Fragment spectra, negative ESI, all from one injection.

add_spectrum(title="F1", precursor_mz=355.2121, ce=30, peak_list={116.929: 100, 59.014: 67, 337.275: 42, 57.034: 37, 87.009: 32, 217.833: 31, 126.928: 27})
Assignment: Ion formula C19H31O6-; adduct and structure open. Another ion of the same compound would help confirm this. The spectrum may be mixed. RT = 4.9 min

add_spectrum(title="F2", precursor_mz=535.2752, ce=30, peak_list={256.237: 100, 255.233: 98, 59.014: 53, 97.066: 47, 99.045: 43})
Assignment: Ion formula probably C25H43O12-. Another ion of the same compound would help confirm this. RT = 4.9 min.
Peaks:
59.014 = C2H3O2-
97.066 = C6H9O-
99.045 = C5H7O2-
255.233 = C16H31O2-

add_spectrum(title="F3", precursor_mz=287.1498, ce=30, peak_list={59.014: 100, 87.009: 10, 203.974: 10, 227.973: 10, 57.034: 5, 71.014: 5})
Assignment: Ion formula probably C14H23O6-. The spectrum may be mixed. RT = 4.9 min.
Peaks:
57.034 = C3H5O-
59.014 = C2H3O2-
71.014 = C3H3O2-
87.009 = C3H3O3-

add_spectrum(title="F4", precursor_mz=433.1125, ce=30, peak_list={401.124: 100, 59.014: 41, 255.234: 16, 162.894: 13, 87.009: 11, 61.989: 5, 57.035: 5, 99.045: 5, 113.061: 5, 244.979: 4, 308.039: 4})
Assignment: Candidate ion formulas, none certain: C15H22N4O9P- (score 0.31, explains 66%). The spectrum may be mixed. RT = 4.9 min

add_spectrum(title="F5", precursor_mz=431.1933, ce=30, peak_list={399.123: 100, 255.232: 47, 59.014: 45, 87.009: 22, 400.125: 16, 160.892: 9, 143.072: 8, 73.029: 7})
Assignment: Unknown. The spectrum may be mixed. RT = 4.9 min

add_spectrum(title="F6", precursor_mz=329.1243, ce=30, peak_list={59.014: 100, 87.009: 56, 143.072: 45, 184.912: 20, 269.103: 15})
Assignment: Ion formula C15H21O8-; adduct and structure open. A better scan would help confirm this. RT = 4.9 min.
Peaks:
59.014 = C2H3O2-
87.009 = C3H3O3-
143.072 = C7H11O3-
269.103 = C13H17O6-

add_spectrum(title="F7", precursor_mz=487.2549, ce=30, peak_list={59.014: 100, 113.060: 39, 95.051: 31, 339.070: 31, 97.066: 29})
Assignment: Ion formula probably C24H39O10-. RT = 4.9 min.
Peaks:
59.014 = C2H3O2-
95.051 = C6H7O-
97.066 = C6H9O-
113.060 = C6H9O2-

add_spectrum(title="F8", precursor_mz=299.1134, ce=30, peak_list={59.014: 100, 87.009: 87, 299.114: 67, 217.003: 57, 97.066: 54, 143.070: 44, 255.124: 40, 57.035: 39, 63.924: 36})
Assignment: Ion formula C14H19O7-; adduct and structure open. A better scan would help confirm this. The spectrum may be mixed. RT = 4.9 min.
Peaks:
57.035 = C3H5O-
59.014 = C2H3O2-
87.009 = C3H3O3-
97.066 = C6H9O-
255.124 = C13H19O5-
299.114 = C14H19O7- (precursor)

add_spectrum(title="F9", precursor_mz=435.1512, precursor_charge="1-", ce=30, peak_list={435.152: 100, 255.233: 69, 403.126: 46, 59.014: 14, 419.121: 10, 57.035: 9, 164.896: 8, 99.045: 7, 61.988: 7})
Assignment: Mass differences fit CH4O to 403.126. Candidate ion formulas, none certain: C19H31O7S2- (score 0.09, explains 83%). The spectrum may be mixed. RT = 4.9 min

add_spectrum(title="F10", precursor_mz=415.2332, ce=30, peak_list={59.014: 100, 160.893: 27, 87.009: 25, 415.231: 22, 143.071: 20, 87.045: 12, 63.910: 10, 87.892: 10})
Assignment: Ion formula probably C21H35O8-. The spectrum may be mixed. RT = 4.9 min.
Peaks:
59.014 = C2H3O2-
87.009 = C3H3O3-
87.045 = C4H7O2-
143.071 = C7H11O3-
415.231 = C21H35O8- (precursor)
Candidates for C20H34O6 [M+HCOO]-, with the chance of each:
Platenolide II, CCC1CC(C)C(O)C=CC=CCC(C)OC(=O)CC(O)C(OC)C1O, p=0.48
something else, p=0.52

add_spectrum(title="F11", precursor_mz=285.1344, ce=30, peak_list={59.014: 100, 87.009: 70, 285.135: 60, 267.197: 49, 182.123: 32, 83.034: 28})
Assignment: Ion formula probably C14H21O6-. RT = 4.9 min.
Peaks:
59.014 = C2H3O2-
87.009 = C3H3O3-
285.135 = C14H21O6- (precursor)
Candidates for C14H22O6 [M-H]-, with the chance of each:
2-(3,7-dimethylocta-2,6-dienoxy)-3-hydroxybutanedioic acid, CC(C)=CCCC(C)=CCOC(C(=O)O)C(O)C(=O)O, p=0.13
something else, p=0.87

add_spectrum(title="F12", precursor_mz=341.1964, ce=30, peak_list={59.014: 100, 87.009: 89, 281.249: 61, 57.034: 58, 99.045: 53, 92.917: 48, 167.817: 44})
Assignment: Ion formula probably C18H29O6-. RT = 4.9 min.
Peaks:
57.034 = C3H5O-
59.014 = C2H3O2-
87.009 = C3H3O3-
99.045 = C5H7O2-

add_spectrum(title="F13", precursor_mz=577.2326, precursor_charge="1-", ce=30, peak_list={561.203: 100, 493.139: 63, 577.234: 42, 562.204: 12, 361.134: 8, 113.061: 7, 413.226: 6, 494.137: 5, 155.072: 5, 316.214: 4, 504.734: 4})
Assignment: Unknown. RT = 4.9 min

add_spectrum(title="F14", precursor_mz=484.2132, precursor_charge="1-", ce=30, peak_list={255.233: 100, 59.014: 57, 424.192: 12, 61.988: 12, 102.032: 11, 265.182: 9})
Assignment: Mass differences fit C2H4O2 to 424.192. RT = 4.9 min

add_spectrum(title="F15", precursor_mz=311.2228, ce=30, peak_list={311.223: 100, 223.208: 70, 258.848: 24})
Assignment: Ion formula C18H31O4-; adduct and structure open. A better scan would help confirm this. RT = 4.9 min.
Peaks:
223.208 = C15H27O-
311.223 = C18H31O4- (precursor)

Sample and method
Sample origin: Caenorhabditis elegans
Instrument: Thermo Orbitrap ID-X Tribrid
Genotype: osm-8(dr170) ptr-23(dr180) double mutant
Time: day 1 adult
Method: negative mode lipidomics, C18
Material: whole worms (day 1 adults)
Medium: NGM plates with OP50, 51 mM NaCl
This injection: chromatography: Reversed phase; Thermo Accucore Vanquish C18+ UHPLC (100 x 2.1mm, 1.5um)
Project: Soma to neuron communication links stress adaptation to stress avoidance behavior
